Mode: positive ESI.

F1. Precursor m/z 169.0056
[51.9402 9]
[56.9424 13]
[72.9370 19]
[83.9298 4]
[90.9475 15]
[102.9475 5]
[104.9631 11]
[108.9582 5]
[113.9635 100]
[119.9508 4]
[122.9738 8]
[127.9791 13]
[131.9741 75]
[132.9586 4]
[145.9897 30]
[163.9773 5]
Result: Likely inorganic or metal-containing ion. (p = 0.80). Eluted at 1.6 min.

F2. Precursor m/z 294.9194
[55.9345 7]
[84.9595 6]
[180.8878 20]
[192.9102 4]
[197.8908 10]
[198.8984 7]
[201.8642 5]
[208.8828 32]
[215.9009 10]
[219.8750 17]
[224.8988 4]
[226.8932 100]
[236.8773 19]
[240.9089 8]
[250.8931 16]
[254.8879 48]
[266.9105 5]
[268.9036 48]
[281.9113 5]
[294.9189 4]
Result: Likely inorganic or metal-containing ion. (p = 0.80). Eluted at 1.6 min.

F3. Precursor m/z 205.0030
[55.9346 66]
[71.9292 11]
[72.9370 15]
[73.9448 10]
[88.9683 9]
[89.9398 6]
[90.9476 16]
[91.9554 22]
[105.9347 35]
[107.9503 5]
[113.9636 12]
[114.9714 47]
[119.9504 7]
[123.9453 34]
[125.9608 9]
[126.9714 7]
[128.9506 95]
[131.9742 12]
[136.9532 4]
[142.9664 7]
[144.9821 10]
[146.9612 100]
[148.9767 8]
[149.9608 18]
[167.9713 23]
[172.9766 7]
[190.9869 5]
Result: Likely inorganic or metal-containing ion. (p = 0.80). Eluted at 1.6 min.

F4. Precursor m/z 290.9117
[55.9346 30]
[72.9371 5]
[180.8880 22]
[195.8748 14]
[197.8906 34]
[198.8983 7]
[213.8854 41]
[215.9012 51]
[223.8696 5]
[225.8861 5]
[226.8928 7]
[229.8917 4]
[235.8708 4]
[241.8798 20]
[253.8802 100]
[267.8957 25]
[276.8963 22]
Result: Likely inorganic or metal-containing ion. (p = 0.80). Eluted at 1.7 min.

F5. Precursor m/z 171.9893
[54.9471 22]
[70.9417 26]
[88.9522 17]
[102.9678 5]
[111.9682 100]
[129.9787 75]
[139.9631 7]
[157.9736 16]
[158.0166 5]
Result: Likely inorganic or metal-containing ion. (p = 0.80). Eluted at 1.6 min.

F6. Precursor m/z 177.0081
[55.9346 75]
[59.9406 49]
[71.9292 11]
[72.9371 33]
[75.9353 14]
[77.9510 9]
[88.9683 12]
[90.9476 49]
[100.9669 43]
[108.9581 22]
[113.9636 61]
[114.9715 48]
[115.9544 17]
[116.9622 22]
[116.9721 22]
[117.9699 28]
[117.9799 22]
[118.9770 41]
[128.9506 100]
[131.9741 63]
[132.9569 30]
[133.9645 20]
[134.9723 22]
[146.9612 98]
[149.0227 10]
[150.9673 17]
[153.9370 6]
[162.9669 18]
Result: Likely inorganic or metal-containing ion. (p = 0.80). Eluted at 1.6 min.

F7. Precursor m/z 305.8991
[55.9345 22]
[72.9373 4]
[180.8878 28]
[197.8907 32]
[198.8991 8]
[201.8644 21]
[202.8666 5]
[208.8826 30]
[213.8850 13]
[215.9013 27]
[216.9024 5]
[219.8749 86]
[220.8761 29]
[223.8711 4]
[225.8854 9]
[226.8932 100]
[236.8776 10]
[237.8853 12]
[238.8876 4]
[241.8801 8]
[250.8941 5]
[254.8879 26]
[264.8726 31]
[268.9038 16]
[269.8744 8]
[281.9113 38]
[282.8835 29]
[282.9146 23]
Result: Likely inorganic or metal-containing ion. (p = 0.80). Eluted at 1.6 min.

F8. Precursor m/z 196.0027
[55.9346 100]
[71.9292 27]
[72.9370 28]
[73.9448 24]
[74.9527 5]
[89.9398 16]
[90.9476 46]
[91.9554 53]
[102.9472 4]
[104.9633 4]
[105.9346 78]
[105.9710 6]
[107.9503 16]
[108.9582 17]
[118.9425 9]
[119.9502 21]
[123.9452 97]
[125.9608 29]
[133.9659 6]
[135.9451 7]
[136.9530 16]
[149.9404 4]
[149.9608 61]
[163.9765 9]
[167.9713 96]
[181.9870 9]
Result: Likely inorganic or metal-containing ion. (p = 0.80). Eluted at 1.6 min.

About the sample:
Acquired on: Q Exactive
Run type: blank
Project: BAAT knockout mouse metabolome
Keywords: Mouse, bile acid, BAAT
